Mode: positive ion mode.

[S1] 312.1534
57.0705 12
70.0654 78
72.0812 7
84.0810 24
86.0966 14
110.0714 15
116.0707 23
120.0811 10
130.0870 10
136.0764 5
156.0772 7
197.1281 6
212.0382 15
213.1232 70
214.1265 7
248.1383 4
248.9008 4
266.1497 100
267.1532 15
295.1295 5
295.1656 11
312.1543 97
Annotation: Likely formula C12H23N3O5 ([M+Na]+, ion C12H23N3NaO5+). This ion alone may not settle the call. Eluted at 0.8 min.
Peaks: 57.0705 C4H9+ | 70.0654 C4H8N+ | 72.0812 C4H10N+ | 84.0810 C5H10N+ | 86.0966 C5H12N+ | 110.0714 C5H8N3+ | 116.0707 C5H10NO2+ | 120.0811 C8H10N+ | 130.0870 C6H12NO2+ | 136.0764 C8H10NO+ | 156.0772 C6H10N3O2+ | 197.1281 C10H17N2O2+ | 213.1232 C10H17N2O3+ | 248.1383 C11H19N3NaO2+ | 312.1543 precursor

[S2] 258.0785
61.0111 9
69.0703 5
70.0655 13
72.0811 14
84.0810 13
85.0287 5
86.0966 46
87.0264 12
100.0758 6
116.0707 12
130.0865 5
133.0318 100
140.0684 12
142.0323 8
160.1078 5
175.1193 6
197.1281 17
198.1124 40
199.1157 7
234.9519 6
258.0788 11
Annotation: Ion formula probably C11H16NO4S+. The call may need more than this one scan. Eluted at 0.8 min.
Peaks: 61.0111 C2H5S+ | 69.0703 C5H9+ | 70.0655 C4H8N+ | 72.0811 C4H10N+ | 84.0810 C5H10N+ | 85.0287 C4H5O2+ | 86.0966 C5H12N+ | 87.0264 C4H7S+ | 100.0758 C5H10NO+ | 116.0707 C5H10NO2+ | 130.0865 C6H12NO2+ | 133.0318 C5H9O2S+ | 142.0323 C6H8NOS+ | 198.1124 C10H16NO3+ | 258.0788 precursor

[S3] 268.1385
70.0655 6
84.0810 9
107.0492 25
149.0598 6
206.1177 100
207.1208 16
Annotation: Fragments with one fitting formula: 84.0810 C5H10N+, 70.0655 C4H8N+. Formula: undetermined. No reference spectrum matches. Eluted at 0.8 min.

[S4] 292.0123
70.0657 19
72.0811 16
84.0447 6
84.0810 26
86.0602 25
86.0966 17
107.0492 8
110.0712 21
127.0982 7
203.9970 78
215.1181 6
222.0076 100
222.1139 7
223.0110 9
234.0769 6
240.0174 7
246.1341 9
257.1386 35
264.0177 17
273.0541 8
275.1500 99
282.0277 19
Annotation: Neutral losses: CO to 264.0177. Fragments with one fitting formula: 86.0966 C5H12N+, 86.0602 C4H8NO+, 84.0810 C5H10N+, 84.0447 C4H6NO+, 72.0811 C4H10N+, 70.0657 C4H8N+. Formula: undetermined. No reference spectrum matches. Eluted at 0.9 min.

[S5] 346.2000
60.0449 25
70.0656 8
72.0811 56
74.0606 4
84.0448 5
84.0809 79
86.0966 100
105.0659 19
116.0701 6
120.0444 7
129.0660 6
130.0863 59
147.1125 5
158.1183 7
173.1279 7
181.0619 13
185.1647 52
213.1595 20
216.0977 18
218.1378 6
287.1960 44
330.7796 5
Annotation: Fragments with one fitting formula: 158.1183 C8H16NO2+, 116.0701 C5H10NO2+, 86.0966 C5H12N+, 84.0809 C5H10N+, 84.0448 C4H6NO+, 72.0811 C4H10N+, 70.0656 C4H8N+, 60.0449 C2H6NO+. Formula: undetermined. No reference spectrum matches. Eluted at 0.9 min.

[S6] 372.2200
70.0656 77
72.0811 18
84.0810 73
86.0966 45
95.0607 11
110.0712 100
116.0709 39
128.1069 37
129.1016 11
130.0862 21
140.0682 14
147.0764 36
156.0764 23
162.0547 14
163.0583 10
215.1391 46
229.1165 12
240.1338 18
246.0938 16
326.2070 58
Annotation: Fragments with one fitting formula: 156.0764 C6H10N3O2+, 116.0709 C5H10NO2+, 95.0607 C5H7N2+, 86.0966 C5H12N+, 84.0810 C5H10N+, 72.0811 C4H10N+, 70.0656 C4H8N+. Formula: undetermined. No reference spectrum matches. Eluted at 0.9 min.

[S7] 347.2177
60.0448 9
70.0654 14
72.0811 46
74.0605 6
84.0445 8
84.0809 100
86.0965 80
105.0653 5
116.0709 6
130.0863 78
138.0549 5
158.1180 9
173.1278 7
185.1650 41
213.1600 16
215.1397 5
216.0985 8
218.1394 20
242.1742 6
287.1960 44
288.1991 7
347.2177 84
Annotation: Neutral losses: C2H4O2 to 287.1960, C6H10O5 to 185.1650. Fragments with one fitting formula: 158.1180 C8H16NO2+, 116.0709 C5H10NO2+, 86.0965 C5H12N+, 84.0809 C5H10N+, 84.0445 C4H6NO+, 74.0605 C3H8NO+, 72.0811 C4H10N+, 70.0654 C4H8N+, 60.0448 C2H6NO+. Candidate ion formulas, none certain: C16H31N2O6+ 0.49. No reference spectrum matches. Eluted at 1.0 min.

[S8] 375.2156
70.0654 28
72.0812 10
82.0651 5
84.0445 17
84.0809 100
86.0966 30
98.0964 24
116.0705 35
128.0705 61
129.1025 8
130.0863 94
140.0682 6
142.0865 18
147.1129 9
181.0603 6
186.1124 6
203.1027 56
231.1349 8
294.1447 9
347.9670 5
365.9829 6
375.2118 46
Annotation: Fragments with one fitting formula: 116.0705 C5H10NO2+, 98.0964 C6H12N+, 86.0966 C5H12N+, 84.0809 C5H10N+, 84.0445 C4H6NO+, 82.0651 C5H8N+, 72.0812 C4H10N+, 70.0654 C4H8N+. Formula: undetermined. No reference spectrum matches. Eluted at 1.0 min.

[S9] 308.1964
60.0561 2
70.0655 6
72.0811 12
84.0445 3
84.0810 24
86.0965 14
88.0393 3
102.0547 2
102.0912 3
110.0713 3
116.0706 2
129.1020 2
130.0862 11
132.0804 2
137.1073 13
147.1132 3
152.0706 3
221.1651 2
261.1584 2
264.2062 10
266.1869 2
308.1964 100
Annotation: Ion formula probably C16H26N3O3+. Eluted at 1.0 min.
Peaks: 70.0655 C4H8N+ | 72.0811 C4H10N+ | 84.0445 C4H6NO+ | 84.0810 C5H10N+ | 86.0965 C5H12N+ | 88.0393 C3H6NO2+ | 102.0547 C4H8NO2+ | 102.0912 C5H12NO+ | 110.0713 C5H8N3+ | 116.0706 C5H10NO2+ | 129.1020 C6H13N2O+ | 130.0862 C6H12NO2+ | 132.0804 C9H10N+ | 137.1073 C8H13N2+ | 147.1132 C6H15N2O2+ | 152.0706 C8H10NO2+ | 221.1651 C13H21N2O+ | 261.1584 C15H21N2O2+ | 264.2062 C15H26N3O+ | 266.1869 C14H24N3O2+ | 308.1964 precursor

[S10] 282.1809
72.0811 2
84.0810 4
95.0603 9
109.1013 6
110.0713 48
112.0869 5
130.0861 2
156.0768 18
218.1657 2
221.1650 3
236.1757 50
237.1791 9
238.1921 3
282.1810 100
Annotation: Likely 3-(1H-imidazol-5-yl)-2-(octanoylamino)propanoic acid, CCCCCCCC(=O)NC(Cc1cnc[nH]1)C(=O)O or a close isomer (C14H23N3O3, [M+H]+). Likely class: Carboxylic acids and derivatives. Eluted at 1.1 min.
Peaks: 72.0811 C4H10N+ | 84.0810 C5H10N+ | 95.0603 C5H7N2+ | 109.1013 C8H13+ | 110.0713 C5H8N3+ | 112.0869 C5H10N3+ | 130.0861 C6H12NO2+ | 156.0768 C6H10N3O2+ | 218.1657 C13H20N3+ | 221.1650 C13H21N2O+ | 236.1757 C13H22N3O+ | 238.1921 C13H24N3O+ | 282.1810 precursor
Ranked candidates for C14H23N3O3 [M+H]+: 3-(1H-imidazol-5-yl)-2-(octanoylamino)propanoic acid, CCCCCCCC(=O)NC(Cc1cnc[nH]1)C(=O)O 21% | something else 79%

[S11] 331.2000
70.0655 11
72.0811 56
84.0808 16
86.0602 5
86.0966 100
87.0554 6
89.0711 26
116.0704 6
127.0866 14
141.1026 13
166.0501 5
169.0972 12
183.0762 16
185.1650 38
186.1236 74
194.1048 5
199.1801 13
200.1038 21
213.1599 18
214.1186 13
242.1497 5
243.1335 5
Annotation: Tentatively Asn-Val-Val, CC(C)C(NC(=O)C(NC(=O)C(N)CC(N)=O)C(C)C)C(=O)O or a related isomer (C14H26N4O5, [M+H]+). Eluted at 1.1 min.
Peaks: 70.0655 C4H8N+ | 72.0811 C4H10N+ | 84.0808 C5H10N+ | 86.0602 C4H8NO+ | 86.0966 C5H12N+ | 87.0554 C3H7N2O+ | 89.0711 C3H9N2O+ | 116.0704 C5H10NO2+ | 127.0866 C6H11N2O+ | 141.1026 C7H13N2O+ | 166.0501 C8H8NO3+ | 169.0972 C8H13N2O2+ | 183.0762 C8H11N2O3+ | 185.1650 C10H21N2O+ | 186.1236 C8H16N3O2+ | 199.1801 C11H23N2O+ | 200.1038 C8H14N3O3+ | 213.1599 C11H21N2O2+ | 214.1186 C9H16N3O3+ | 242.1497 C11H20N3O3+ | 243.1335 C11H19N2O4+
Ranked candidates for C14H26N4O5 [M+H]+: Asn-Val-Val, CC(C)C(NC(=O)C(NC(=O)C(N)CC(N)=O)C(C)C)C(=O)O 37% | something else 63%

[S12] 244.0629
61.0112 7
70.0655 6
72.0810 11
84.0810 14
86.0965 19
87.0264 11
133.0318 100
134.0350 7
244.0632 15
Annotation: Candidate ion formulas, none certain: C10H14NO4S+ 0.61. The first would be C10H13NO4S as [M+H]+. If C10H14NO4S+: peaks explained: 133.0318 C5H9O2S+, 87.0264 C4H7S+, 84.0810 C5H10N+, 72.0810 C4H10N+, 70.0655 C4H8N+, 61.0112 C2H5S+. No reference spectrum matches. Eluted at 1.3 min.

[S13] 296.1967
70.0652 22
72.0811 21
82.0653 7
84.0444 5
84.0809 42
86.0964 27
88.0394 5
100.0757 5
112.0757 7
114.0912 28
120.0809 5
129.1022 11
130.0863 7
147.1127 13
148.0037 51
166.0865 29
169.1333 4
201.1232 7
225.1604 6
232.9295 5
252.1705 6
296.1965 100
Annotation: Ion formula probably C15H26N3O3+. This ion alone may not settle the call. Eluted at 1.3 min.
Peaks: 70.0652 C4H8N+ | 72.0811 C4H10N+ | 82.0653 C5H8N+ | 84.0444 C4H6NO+ | 84.0809 C5H10N+ | 86.0964 C5H12N+ | 88.0394 C3H6NO2+ | 100.0757 C5H10NO+ | 112.0757 C6H10NO+ | 114.0912 C6H12NO+ | 120.0809 C8H10N+ | 129.1022 C6H13N2O+ | 130.0863 C6H12NO2+ | 147.1127 C6H15N2O2+ | 166.0865 C9H12NO2+ | 169.1333 C9H17N2O+ | 201.1232 C9H17N2O3+ | 225.1604 C12H21N2O2+ | 252.1705 C13H22N3O2+ | 296.1965 precursor

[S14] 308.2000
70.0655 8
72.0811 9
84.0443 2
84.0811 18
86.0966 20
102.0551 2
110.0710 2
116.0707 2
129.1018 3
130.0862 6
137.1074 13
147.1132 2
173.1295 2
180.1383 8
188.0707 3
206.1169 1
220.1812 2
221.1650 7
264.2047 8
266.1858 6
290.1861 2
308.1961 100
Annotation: Fragments with one fitting formula: 116.0707 C5H10NO2+, 102.0551 C4H8NO2+, 86.0966 C5H12N+, 84.0811 C5H10N+, 84.0443 C4H6NO+, 72.0811 C4H10N+, 70.0655 C4H8N+. Formula: undetermined. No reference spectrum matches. Eluted at 1.3 min.

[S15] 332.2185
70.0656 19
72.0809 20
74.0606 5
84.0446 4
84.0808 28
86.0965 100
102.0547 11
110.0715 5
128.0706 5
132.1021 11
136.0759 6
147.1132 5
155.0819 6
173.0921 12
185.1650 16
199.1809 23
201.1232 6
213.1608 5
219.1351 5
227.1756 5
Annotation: Tentatively Leu-Ile-Ser, CCC(C)C(NC(=O)C(N)CC(C)C)C(=O)NC(CO)C(=O)O or a related isomer (C15H29N3O5, [M+H]+). Eluted at 1.4 min.
Peaks: 70.0656 C4H8N+ | 72.0809 C4H10N+ | 74.0606 C3H8NO+ | 84.0446 C4H6NO+ | 84.0808 C5H10N+ | 86.0965 C5H12N+ | 102.0547 C4H8NO2+ | 110.0715 C5H8N3+ | 128.0706 C6H10NO2+ | 132.1021 C6H14NO2+ | 136.0759 C8H10NO+ | 147.1132 C6H15N2O2+ | 155.0819 C7H11N2O2+ | 173.0921 C7H13N2O3+ | 185.1650 C10H21N2O+ | 199.1809 C11H23N2O+ | 201.1232 C9H17N2O3+ | 213.1608 C11H21N2O2+ | 219.1351 C9H19N2O4+ | 227.1756 C12H23N2O2+
Ranked candidates for C15H29N3O5 [M+H]+: Leu-Leu-Ser, CC(C)CC(N)C(=O)NC(CC(C)C)C(=O)NC(CO)C(=O)O 15% | Ile-Leu-Ser, CCC(C)C(N)C(=O)NC(CC(C)C)C(=O)NC(CO)C(=O)O 7% | Leu-Ile-Ser, CCC(C)C(NC(=O)C(N)CC(C)C)C(=O)NC(CO)C(=O)O 6% | something else 72%

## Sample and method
Organism: Mus musculus
Mass spectrometer: Q Exactive
Preparation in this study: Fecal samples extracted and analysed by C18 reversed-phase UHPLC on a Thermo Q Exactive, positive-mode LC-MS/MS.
Strain: C57BL/6N
Medium: regular chow diet
Latitude and longitude as deposited: 42.06 N, 87.67 W
Material: feces
Treatment: sleep disruption
Method: C18 RP UHPLC, Q Exactive, positive mode
Time: before sleep disruption
Title: ONR MouseStudy
Tags: Sleep Disruption
Accession: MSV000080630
